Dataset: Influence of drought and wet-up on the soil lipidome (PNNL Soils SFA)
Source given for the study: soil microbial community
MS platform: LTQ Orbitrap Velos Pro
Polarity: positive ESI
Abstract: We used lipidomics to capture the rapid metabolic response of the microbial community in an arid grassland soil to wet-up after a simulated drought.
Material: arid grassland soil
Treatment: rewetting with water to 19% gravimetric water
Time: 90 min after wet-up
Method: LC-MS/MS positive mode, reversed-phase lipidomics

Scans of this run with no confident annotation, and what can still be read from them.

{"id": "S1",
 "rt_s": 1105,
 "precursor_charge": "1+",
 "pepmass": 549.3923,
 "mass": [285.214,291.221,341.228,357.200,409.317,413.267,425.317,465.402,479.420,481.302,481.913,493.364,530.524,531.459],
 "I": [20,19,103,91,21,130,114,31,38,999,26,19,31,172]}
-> Best ion formula, uncertain: C36H53O4+. This scan alone may not settle the call. Some main peaks are unassigned, so the spectrum may be mixed.

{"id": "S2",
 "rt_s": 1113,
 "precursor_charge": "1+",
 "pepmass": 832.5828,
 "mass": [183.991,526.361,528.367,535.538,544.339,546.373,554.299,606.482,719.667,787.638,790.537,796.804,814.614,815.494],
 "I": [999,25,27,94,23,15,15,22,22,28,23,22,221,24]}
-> Best ion formula, uncertain: C48H83NO8P+. This scan alone may not settle the call. Estimated probability 0.69.
Peaks: m/z 183.991 C7H5O4P+•

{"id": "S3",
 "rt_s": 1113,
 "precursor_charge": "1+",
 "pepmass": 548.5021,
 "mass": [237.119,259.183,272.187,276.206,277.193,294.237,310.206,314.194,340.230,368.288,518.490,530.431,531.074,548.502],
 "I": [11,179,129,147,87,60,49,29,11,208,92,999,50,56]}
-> The ion is C35H66NO3+. This scan alone may not settle the call. Some main peaks are unassigned, so the spectrum may be mixed.

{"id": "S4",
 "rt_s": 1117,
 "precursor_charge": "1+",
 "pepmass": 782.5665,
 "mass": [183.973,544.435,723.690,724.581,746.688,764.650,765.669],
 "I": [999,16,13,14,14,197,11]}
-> Best ion formula, uncertain: C44H81NO8P+. This scan alone may not settle the call. Some main peaks are unassigned, so the spectrum may be mixed.

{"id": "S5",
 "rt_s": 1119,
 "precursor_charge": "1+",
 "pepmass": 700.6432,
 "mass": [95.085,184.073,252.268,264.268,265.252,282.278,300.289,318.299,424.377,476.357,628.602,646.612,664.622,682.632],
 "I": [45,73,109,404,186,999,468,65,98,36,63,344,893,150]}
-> Ion C42H86NO6+, likely [M+H]+ of C42H85NO6; structure open. Class: Sphingolipids. Estimated probability 0.99.
Peaks: m/z 95.085 C7H11+ | m/z 252.268 C17H34N+ | m/z 264.268 C18H34N+ | m/z 265.252 C18H33O+ | m/z 282.278 C18H36NO+ | m/z 300.289 C18H38NO2+ | m/z 318.299 C18H40NO3+ | m/z 628.602 C42H78NO2+ (H8O4 lost) | m/z 646.612 C42H80NO3+ (3 H2O lost) | m/z 664.622 C42H82NO4+ (2 H2O lost) | m/z 682.632 C42H84NO5+ (H2O lost)

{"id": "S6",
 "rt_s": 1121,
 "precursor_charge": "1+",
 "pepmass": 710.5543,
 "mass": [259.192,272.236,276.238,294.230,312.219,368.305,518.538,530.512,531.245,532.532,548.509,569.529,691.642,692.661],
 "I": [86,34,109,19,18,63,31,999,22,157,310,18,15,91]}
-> Ion C41H76NO8+, likely [M+H-H2O]+ of C41H77NO9; structure open. Class: Sphingolipids. This scan alone may not settle the call. Estimated probability 0.71.
Peaks: m/z 530.512 C32H68NO4+

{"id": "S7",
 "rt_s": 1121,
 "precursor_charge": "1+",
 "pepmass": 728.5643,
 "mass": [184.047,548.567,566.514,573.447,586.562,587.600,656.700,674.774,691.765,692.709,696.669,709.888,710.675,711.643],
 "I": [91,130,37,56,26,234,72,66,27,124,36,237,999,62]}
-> Best ion formula, uncertain: C41H78NO9+. This scan alone may not settle the call. Some main peaks are unassigned, so the spectrum may be mixed.

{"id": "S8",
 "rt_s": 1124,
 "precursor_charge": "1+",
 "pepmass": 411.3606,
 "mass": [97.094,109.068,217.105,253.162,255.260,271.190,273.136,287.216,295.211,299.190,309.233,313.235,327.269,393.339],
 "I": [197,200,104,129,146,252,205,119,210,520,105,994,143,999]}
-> The ion is C29H47O+. This scan alone may not settle the call. Some main peaks are unassigned, so the spectrum may be mixed.

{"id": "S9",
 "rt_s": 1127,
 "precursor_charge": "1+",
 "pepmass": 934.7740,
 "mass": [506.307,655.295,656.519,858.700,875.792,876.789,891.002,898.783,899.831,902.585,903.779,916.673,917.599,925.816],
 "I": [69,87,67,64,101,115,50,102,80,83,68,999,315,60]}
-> Best ion formula, uncertain: C60H102NO6+. What was isolated is the M+2 isotope of that ion.

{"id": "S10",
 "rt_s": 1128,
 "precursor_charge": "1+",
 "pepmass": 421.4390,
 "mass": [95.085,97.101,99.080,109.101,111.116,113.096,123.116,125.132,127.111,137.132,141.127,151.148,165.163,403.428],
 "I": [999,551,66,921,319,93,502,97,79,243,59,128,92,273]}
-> Ion C29H57O+, likely [M+H]+ of C29H56O; structure open. Estimated probability 0.80.
Peaks: m/z 95.085 C7H11+ | m/z 97.101 C7H13+ | m/z 99.080 C6H11O+ | m/z 109.101 C8H13+ | m/z 111.116 C8H15+ | m/z 113.096 C7H13O+ | m/z 123.116 C9H15+ | m/z 125.132 C9H17+ | m/z 127.111 C8H15O+ | m/z 137.132 C10H17+ | m/z 141.127 C9H17O+ | m/z 151.148 C11H19+ | m/z 165.163 C12H21+ | m/z 403.428 C29H55+ (H2O lost)
Possible structures for C29H56O [M+H]+ (probability): nonacos-10-en-2-one, CCCCCCCCCCCCCCCCCCC=CCCCCCCCC(C)=O: 0.18 | other: 0.82

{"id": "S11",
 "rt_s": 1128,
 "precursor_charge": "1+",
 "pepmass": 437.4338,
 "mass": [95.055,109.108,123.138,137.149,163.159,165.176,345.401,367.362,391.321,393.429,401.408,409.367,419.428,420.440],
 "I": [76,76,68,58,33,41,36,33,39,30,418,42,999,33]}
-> The ion is C29H57O2+. This scan alone may not settle the call.

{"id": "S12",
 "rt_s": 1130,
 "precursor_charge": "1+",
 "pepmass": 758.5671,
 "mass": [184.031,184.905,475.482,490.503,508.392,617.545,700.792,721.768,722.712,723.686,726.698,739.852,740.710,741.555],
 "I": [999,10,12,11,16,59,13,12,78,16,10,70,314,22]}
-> Best ion formula, uncertain: C42H81NO8P+.

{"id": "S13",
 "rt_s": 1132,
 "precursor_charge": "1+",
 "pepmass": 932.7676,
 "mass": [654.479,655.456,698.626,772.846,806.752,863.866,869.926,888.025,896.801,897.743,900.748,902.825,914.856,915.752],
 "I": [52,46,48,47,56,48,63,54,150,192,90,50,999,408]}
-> Best ion formula, uncertain: C60H102NO6+.

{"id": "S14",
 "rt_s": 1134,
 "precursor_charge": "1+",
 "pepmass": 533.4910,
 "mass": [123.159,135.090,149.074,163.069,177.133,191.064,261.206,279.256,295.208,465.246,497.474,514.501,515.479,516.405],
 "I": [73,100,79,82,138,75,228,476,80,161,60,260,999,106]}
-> Best ion formula, uncertain: C35H65O3+.

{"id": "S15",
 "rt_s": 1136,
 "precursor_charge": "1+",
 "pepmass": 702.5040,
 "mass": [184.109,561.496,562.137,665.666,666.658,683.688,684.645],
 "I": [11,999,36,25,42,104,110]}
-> Best ion formula, uncertain: C38H73NO8P+.
